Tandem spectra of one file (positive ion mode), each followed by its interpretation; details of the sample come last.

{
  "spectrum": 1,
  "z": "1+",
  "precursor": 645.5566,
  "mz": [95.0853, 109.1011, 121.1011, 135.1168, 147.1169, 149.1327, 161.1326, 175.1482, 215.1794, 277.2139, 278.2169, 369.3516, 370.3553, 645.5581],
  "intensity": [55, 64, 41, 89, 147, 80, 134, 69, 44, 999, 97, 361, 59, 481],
  "label": ["C7H11+", "C8H13+", "C9H13+", "C10H15+", "C11H15+", "C11H17+", "C12H17+", "C13H19+", "C16H23+", "C16H30NaO2+", "", "C27H45+", "", "C43H74NaO2+ precursor"]
}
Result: A weak lead: CE 16:1, C43H74O2, [M+Na]+. Estimated probability 0.61. Elutes at 28.5 min.

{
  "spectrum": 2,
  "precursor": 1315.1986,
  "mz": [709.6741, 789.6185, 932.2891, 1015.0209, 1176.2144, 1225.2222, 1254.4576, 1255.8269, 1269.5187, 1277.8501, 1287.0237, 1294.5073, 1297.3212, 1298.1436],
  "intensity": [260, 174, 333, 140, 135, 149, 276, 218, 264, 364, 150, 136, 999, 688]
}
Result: The ion is C90H156NO4+. This ion alone may not settle the call. Some main peaks are unassigned, so the spectrum may be mixed. Elutes at 28.5 min.

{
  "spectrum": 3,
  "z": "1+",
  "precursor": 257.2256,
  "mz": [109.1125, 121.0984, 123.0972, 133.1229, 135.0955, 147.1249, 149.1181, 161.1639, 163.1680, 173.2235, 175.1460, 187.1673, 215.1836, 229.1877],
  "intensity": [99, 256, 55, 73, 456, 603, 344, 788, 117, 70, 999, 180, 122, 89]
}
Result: The ion is C19H29+. A better scan would help confirm this. Some main peaks are unassigned, so the spectrum may be mixed. Elutes at 28.5 min.

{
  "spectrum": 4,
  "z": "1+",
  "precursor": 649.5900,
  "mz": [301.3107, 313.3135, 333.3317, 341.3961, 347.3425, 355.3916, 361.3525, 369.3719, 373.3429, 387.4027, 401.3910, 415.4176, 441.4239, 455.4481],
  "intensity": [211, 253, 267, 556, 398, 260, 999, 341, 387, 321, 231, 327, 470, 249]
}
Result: Best ion formula, uncertain: C45H77O2+. A better scan would help confirm this. Some main peaks are unassigned, so the spectrum may be mixed. Elutes at 28.6 min.

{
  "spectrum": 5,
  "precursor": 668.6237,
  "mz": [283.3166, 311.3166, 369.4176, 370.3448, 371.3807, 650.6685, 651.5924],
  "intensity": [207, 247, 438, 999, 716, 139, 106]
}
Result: Best ion formula, uncertain: C45H80NO2+. What was isolated is the M+2 isotope of that ion. Elutes at 28.7 min.

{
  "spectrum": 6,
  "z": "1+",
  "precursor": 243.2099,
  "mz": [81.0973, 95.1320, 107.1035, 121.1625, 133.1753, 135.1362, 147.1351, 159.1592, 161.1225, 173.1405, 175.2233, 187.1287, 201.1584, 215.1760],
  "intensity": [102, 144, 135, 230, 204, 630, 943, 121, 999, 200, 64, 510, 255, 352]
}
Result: The ion is C18H27+. A better scan would help confirm this. Some main peaks are unassigned, so the spectrum may be mixed. Elutes at 28.7 min.

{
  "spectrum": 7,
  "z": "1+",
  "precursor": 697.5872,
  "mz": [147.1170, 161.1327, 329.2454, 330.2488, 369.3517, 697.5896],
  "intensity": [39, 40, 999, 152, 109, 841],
  "label": ["", "C12H17+", "C20H34NaO2+", "", "C27H45+", "C47H78NaO2+ precursor"]
}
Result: Likely formula C47H78O2 ([M+Na]+, ion C47H78NaO2+). Class: Steroids and steroid derivatives. Estimated probability 0.95. Elutes at 28.7 min.

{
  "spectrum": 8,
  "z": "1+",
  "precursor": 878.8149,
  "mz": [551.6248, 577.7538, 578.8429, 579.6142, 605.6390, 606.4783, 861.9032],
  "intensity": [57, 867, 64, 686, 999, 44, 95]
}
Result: Best ion formula, uncertain: C55H108NO6+. A better scan would help confirm this. Elutes at 28.8 min.

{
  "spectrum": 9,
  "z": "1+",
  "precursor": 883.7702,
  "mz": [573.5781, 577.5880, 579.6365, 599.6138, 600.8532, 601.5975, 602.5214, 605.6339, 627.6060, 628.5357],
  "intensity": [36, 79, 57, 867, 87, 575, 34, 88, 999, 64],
  "label": ["", "", "", "C42H79O+", "", "", "", "", "", ""]
}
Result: Likely formula C55H104O6 ([M+Na]+, ion C55H104NaO6+). Class: Glycerolipids. A better scan would help confirm this. Estimated probability 0.92. Elutes at 28.8 min.

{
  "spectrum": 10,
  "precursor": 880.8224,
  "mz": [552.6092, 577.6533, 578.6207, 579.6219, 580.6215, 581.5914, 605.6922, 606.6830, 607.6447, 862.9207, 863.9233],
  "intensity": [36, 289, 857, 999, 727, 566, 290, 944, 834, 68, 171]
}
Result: Best ion formula, uncertain: C55H108NO6+. What was isolated is the M+2 isotope of that ion. Elutes at 28.8 min.

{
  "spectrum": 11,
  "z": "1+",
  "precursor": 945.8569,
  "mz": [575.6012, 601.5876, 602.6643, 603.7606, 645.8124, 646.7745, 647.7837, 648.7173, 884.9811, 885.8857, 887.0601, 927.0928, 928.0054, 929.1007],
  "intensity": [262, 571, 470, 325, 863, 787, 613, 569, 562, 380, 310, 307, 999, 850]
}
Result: Best ion formula, uncertain: C59H113N2O6+. This ion alone may not settle the call. Elutes at 28.8 min.

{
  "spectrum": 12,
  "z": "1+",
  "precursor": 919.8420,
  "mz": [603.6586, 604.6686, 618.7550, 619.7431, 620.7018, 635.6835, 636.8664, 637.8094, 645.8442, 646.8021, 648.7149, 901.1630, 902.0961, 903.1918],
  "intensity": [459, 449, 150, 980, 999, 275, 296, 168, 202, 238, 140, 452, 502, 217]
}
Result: Best ion formula, uncertain: C57H111N2O6+. This ion alone may not settle the call. Elutes at 28.8 min.

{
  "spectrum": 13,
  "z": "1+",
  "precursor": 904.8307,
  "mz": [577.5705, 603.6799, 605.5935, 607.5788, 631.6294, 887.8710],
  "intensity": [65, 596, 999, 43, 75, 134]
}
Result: Best ion formula, uncertain: C57H110NO6+. Elutes at 28.9 min.

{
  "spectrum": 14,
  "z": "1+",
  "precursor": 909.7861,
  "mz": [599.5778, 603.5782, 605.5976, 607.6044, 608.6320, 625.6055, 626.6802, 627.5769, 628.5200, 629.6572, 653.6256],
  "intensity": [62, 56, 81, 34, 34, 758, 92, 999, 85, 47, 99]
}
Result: The ion is C57H106NaO6+. A better scan would help confirm this. Elutes at 28.9 min.

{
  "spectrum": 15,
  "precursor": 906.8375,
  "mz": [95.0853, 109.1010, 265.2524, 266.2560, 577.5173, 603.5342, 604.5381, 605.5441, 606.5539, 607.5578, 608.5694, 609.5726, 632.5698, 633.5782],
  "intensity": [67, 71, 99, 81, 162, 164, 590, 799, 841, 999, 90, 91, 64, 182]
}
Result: The ion is C57H110NO6+. What was isolated is the M+2 isotope of that ion. Elutes at 28.9 min.

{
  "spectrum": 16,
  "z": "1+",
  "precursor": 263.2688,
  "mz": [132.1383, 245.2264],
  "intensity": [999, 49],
  "label": ["C7H18NO+", ""]
}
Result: Best ion formula, uncertain: C14H35N2O2+. Estimated probability 0.74. Elutes at 29.0 min.

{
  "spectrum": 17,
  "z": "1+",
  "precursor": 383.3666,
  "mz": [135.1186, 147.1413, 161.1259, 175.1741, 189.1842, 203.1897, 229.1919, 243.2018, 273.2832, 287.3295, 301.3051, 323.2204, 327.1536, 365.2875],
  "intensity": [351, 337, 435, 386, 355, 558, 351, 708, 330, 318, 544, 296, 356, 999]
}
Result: The ion is C28H47+. A better scan would help confirm this. Elutes at 29.0 min.

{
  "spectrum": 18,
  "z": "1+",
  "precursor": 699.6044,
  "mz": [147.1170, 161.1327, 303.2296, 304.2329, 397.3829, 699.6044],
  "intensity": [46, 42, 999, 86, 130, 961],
  "label": ["C11H15+", "C12H17+", "C18H32NaO2+", "", "C29H49+", "C47H80NaO2+ precursor"]
}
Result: Likely SE 29:1/18:2, CCCCCC=CCC=CCCCCCCCC(=O)OC1CCC2(C)C(=CCC3C2CCC2(C)C(C(C)CCC(CC)C(C)C)CCC32)C1 or a close isomer (C47H80O2, [M+Na]+). Class: Steroids and steroid derivatives. Estimated probability 0.79. Elutes at 29.1 min.
Chance of each structure for C47H80O2 [M+Na]+: SE 29:1/18:2, CCCCCC=CCC=CCCCCCCCC(=O)OC1CCC2(C)C(=CCC3C2CCC2(C)C(C(C)CCC(CC)C(C)C)CCC32)C1 (0.79); something else (0.21)

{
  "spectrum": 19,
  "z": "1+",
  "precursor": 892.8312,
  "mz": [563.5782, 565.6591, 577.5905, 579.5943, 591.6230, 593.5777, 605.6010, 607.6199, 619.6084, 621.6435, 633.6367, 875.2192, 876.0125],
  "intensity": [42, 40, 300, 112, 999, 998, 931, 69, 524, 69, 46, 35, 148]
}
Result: Best ion formula, uncertain: C56H110NO6+. A better scan would help confirm this. Elutes at 29.2 min.

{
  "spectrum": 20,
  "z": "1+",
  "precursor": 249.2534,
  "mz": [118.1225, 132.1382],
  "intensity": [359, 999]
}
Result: Fragments with one fitting formula: 132.1382 C7H18NO+, 118.1225 C6H16NO+. Elutes at 29.2 min.

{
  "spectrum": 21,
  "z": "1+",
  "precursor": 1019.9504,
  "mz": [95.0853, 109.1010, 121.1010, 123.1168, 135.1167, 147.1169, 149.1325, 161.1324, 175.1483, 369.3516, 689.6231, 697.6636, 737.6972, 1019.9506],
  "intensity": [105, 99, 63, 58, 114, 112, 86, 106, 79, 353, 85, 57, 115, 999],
  "label": ["C7H11+", "C8H13+", "C9H13+", "C9H15+", "C10H15+", "C11H15+", "C11H17+", "C12H17+", "C13H19+", "C27H45+", "C48H81O2+", "C51H85+", "C54H89+", "C72H123O2+ precursor"]
}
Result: Likely formula C72H122O2 ([M+H]+, ion C72H123O2+). A better scan would help confirm this. Estimated probability 0.71. Elutes at 29.3 min.
Chance of each structure for C72H122O2 [M+H]+: CC(C)CCCC(C)C1CCC2C3CC=C4CC(CCCCCCCCC=CCCCCCCCC(=O)OC5CCC6(C)C(=CCC7C6CCC6(C)C(C(C)CCCC(C)C)CCC76)C5)CCC4(C)C3CCC12C (0.25); something else (0.75)

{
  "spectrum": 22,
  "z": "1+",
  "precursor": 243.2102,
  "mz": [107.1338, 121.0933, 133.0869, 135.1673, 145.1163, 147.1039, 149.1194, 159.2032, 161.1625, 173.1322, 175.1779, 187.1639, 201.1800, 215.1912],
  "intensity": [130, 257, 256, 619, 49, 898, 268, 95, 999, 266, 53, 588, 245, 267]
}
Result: The ion is C18H27+. A better scan would help confirm this. Some main peaks are unassigned, so the spectrum may be mixed. Elutes at 29.3 min.

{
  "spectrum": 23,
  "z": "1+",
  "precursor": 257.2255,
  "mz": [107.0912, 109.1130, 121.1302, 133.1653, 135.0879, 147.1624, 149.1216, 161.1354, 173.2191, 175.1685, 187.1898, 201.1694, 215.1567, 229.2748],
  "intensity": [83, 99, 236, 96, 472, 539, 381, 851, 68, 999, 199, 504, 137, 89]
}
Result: The ion is C19H29+. A better scan would help confirm this. Some main peaks are unassigned, so the spectrum may be mixed. Elutes at 29.4 min.

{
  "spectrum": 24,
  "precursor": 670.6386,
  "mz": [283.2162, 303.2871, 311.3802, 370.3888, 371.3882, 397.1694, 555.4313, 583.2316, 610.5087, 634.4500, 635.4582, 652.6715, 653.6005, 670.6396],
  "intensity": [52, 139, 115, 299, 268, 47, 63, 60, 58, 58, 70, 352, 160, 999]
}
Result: Best ion formula, uncertain: C45H82NO2+. What was isolated is the M+2 isotope of that ion. Elutes at 29.4 min.

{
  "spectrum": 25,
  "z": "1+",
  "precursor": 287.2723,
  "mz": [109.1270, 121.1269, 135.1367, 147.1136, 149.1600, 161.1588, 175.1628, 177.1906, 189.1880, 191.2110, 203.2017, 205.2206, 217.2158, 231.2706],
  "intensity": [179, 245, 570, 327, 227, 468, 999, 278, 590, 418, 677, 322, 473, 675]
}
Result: The ion is C21H35+. A better scan would help confirm this. Some main peaks are unassigned, so the spectrum may be mixed. Elutes at 29.4 min.

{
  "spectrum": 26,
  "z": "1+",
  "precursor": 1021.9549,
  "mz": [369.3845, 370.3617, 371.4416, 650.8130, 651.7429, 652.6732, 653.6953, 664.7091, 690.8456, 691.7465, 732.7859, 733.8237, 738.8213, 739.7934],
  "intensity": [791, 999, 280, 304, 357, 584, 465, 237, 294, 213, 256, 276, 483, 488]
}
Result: Best ion formula, uncertain: C72H123O2+. What was isolated is the M+2 isotope of that ion. Elutes at 29.4 min.

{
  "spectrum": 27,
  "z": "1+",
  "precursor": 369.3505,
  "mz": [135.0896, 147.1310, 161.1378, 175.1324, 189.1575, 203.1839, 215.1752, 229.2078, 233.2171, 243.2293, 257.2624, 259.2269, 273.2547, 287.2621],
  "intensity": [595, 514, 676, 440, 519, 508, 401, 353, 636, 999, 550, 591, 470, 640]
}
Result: Best ion formula, uncertain: C27H45+. A better scan would help confirm this. Some main peaks are unassigned, so the spectrum may be mixed. Elutes at 29.4 min.

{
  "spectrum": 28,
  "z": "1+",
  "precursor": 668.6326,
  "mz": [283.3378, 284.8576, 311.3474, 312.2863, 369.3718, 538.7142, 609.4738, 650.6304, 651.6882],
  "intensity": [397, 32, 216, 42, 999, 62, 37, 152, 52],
  "label": ["", "", "", "", "C24H49O2+", "", "", "", ""]
}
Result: Best ion formula, uncertain: C45H82NO2+. Estimated probability 0.84. Elutes at 29.4 min.

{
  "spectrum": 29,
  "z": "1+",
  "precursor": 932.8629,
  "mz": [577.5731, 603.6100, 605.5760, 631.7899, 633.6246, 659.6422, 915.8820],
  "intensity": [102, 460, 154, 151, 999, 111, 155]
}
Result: Best ion formula, uncertain: C59H114NO6+. Elutes at 29.5 min.

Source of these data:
Sample origin: Homo sapiens
MS platform: LTQ Velos ETD
Material: blood plasma
Method: LC-MS/MS lipidomics positive mode
Clinical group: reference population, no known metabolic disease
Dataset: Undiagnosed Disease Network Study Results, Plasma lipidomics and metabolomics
